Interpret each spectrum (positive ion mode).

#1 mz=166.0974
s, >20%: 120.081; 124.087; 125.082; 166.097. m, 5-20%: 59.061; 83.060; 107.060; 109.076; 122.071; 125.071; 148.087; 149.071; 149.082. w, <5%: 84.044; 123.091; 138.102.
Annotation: C8H12N3O+; most likely C8H11N3O as [M+H]+. No structure assigned. RT 10.7 min.
Structure candidates for C8H11N3O [M+H]+, most likely first: N-(2,5-dimethylpyrimidin-4-yl)acetamide, CC(=O)Nc1nc(C)ncc1C (in silico): 9%; CC(=O)Nc1cnc(C)nc1C (in silico): 4%; CC(=O)Nc1nc(C)cnc1C (in silico): 4%; something else: 83%
Annotated peaks: 166.097 C8H12N3O+ precursor; 149.071 C8H9N2O+; 148.087 C8H10N3+; 138.102 C7H12N3+; 125.071 C6H9N2O+; 124.087 C6H10N3+; 122.071 C6H8N3+; 109.076 C6H9N2+; 107.060 C6H7N2+; 83.060 C4H7N2+; 59.061 C2H7N2+

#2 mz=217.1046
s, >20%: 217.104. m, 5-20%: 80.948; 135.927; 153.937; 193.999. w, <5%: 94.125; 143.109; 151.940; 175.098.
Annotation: Likely inorganic or metal-containing ion. A better scan would help confirm this. RT 10.9 min.

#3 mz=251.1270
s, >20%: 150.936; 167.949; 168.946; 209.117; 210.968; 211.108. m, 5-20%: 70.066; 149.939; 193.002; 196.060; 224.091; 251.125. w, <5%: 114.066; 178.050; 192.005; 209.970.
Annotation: Best ion formula, uncertain: C14H19O4+. This spectrum alone may not be enough to confirm it. Some main peaks are unassigned, so the spectrum may be mixed. RT 10.4 min.

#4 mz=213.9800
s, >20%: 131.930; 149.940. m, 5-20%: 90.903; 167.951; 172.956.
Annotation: Likely inorganic or metal-containing ion. RT 10.5 min.

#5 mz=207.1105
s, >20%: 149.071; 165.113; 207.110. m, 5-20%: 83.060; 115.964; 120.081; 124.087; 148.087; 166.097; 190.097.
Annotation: [M+Na]+ of C9H16N2O2; best candidate, uncertain: N-[3-(2-oxopyrrolidin-1-yl)propyl]acetamide, CC(=O)NCCCN1CCCC1=O. Another ion of the same compound would help confirm this. RT 10.8 min.
Annotated peaks: 207.110 C9H16N2NaO2+ precursor; 120.081 C8H10N+; 83.060 C4H7N2+

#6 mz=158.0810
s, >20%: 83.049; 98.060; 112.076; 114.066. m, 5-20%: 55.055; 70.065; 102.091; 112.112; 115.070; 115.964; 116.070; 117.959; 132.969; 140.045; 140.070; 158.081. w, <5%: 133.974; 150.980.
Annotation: C7H12NO3+; most likely C7H11NO3 as [M+H]+. No structure assigned. RT 10.5 min.

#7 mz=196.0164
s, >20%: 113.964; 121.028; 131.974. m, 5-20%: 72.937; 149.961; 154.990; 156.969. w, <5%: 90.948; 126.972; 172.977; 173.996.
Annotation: Likely inorganic or metal-containing ion. RT 10.5 min.

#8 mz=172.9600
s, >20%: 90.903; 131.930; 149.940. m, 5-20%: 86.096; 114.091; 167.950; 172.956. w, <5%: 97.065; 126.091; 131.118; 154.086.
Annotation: Likely inorganic or metal-containing ion. RT 10.6 min.

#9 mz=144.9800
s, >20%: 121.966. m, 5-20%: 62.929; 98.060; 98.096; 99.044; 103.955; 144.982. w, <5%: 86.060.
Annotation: Unknown. RT 10.5 min.

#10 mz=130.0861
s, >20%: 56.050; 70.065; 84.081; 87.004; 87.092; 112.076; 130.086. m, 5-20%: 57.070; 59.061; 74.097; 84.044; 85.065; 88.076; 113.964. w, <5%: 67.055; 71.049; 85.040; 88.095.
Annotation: C6H12NO2+; most likely C6H11NO2 as [M+H]+. No structure assigned. RT 10.9 min.
Annotated peaks: 130.086 C6H12NO2+ precursor; 112.076 C6H10NO+; 88.076 C4H10NO+; 85.065 C5H9O+; 84.081 C5H10N+; 84.044 C4H6NO+; 74.097 C4H12N+; 70.065 C4H8N+; 57.070 C4H9+; 56.050 C3H6N+

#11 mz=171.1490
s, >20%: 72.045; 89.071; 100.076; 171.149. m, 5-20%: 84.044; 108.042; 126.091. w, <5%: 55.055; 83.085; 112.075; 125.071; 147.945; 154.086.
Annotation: [M+H]+ of C9H18N2O; a weak lead is 3-Cyclohexyl-1,1-dimethylurea, CN(C)C(=O)NC1CCCCC1 or something close to it. RT 10.8 min.
Structure candidates for C9H18N2O [M+H]+, most likely first: 3-Cyclohexyl-1,1-dimethylurea, CN(C)C(=O)NC1CCCCC1: 22%; something else: 78%
Annotated peaks: 171.149 C9H19N2O+ precursor; 126.091 C7H12NO+; 112.075 C6H10NO+; 100.076 C5H10NO+; 89.071 C3H9N2O+; 84.044 C4H6NO+; 83.085 C6H11+; 72.045 C3H6NO+; 55.055 C4H7+

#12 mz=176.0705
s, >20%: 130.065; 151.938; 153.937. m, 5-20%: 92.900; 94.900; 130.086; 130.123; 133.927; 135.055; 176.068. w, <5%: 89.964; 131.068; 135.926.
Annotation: [M+H]+ of C10H9NO2; a weak lead is Indole-3-acetic acid, O=C(O)Cc1c[nH]c2ccccc12 or something close to it. RT 10.5 min.
Structure candidates for C10H9NO2 [M+H]+, most likely first: Indole-3-acetic acid, O=C(O)Cc1c[nH]c2ccccc12: 32%; something else: 68%
Annotated peaks: 130.065 C9H8N+

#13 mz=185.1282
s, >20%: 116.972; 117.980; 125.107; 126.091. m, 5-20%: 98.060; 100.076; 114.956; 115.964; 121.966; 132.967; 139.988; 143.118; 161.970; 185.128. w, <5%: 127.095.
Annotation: [M+H]+ of C9H16N2O2; a weak lead is N-[3-(2-oxopyrrolidin-1-yl)propyl]acetamide, CC(=O)NCCCN1CCCC1=O or something close to it. Likely class: Pyrrolidines. RT 10.9 min.
Structure candidates for C9H16N2O2 [M+H]+, most likely first: N-[3-(2-oxopyrrolidin-1-yl)propyl]acetamide, CC(=O)NCCCN1CCCC1=O: 40%; something else: 60%
Annotated peaks: 185.128 C9H17N2O2+ precursor; 143.118 C7H15N2O+; 126.091 C7H12NO+; 125.107 C7H13N2+; 100.076 C5H10NO+; 98.060 C5H8NO+

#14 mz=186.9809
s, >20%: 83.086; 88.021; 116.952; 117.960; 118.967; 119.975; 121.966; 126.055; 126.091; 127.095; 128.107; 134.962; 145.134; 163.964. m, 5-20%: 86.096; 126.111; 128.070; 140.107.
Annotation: Likely inorganic or metal-containing ion. A better scan would help confirm this. RT 10.6 min.

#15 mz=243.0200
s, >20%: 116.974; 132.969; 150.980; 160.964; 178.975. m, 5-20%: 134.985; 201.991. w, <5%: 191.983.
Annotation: Likely inorganic or metal-containing ion. RT 10.8 min.

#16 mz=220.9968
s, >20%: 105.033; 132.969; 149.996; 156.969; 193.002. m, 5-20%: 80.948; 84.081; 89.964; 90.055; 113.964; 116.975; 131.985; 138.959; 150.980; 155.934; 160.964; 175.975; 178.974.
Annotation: Neutral losses: CO to 193.002, CH3NO to 175.975. RT 10.6 min.

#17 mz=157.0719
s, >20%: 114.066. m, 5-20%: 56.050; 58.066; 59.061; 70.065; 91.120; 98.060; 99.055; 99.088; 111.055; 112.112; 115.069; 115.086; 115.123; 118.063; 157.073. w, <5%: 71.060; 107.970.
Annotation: C5H9N4O2+; most likely C5H8N4O2 as [M+H]+. No structure assigned. RT 11.0 min.
Annotated peaks: 157.073 C5H9N4O2+ precursor; 114.066 C4H8N3O+; 99.055 C4H7N2O+; 71.060 C3H7N2+; 70.065 C4H8N+; 59.061 C2H7N2+; 58.066 C3H8N+; 56.050 C3H6N+

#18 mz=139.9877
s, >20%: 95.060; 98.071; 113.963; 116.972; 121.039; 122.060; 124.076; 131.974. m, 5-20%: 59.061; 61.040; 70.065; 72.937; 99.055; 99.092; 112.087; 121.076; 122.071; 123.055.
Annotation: No confident match or formula. RT 10.7 min.

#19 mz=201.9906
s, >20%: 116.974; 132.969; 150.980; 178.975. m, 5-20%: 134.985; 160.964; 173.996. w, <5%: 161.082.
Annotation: Likely inorganic or metal-containing ion. RT 10.9 min.

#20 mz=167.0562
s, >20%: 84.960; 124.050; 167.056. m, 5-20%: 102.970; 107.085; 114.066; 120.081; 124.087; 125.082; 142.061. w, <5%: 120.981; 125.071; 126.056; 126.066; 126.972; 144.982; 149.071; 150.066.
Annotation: C6H7N4O2+; most likely C6H6N4O2 as [M+H]+. No structure assigned. RT 10.4 min.

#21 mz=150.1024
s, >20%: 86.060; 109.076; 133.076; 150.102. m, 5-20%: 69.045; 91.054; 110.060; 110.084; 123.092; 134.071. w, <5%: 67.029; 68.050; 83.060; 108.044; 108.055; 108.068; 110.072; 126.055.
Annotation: Ion formula C8H12N3+; adduct and structure open. RT 10.9 min.
Annotated peaks: 150.102 C8H12N3+ precursor; 134.071 C7H8N3+; 133.076 C8H9N2+; 123.092 C7H11N2+; 110.072 C5H8N3+; 109.076 C6H9N2+; 108.055 C5H6N3+; 91.054 C7H7+; 83.060 C4H7N2+; 69.045 C3H5N2+; 68.050 C4H6N+; 67.029 C3H3N2+

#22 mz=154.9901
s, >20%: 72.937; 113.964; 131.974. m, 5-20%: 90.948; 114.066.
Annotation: Likely inorganic or metal-containing ion. RT 10.4 min.

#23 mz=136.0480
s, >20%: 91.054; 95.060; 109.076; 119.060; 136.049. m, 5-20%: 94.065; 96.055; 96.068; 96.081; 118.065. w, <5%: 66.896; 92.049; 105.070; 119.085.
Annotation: Low-mass fragments fit 96.055 C4H6N3+. RT 10.9 min.

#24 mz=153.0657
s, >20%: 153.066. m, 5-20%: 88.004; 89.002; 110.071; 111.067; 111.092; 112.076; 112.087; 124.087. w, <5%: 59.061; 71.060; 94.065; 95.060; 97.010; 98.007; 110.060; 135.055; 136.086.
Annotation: Best ion formula, uncertain: C7H9N2O2+. RT 11.0 min.

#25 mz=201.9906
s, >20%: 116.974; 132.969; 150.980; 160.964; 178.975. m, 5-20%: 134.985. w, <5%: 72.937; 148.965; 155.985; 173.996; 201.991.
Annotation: Likely inorganic or metal-containing ion. RT 10.6 min.

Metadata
MS platform: Q Exactive
Method: C18 RP-UHPLC positive mode, Q Exactive
Run type: blank
Title: SEED Grants - - Urine
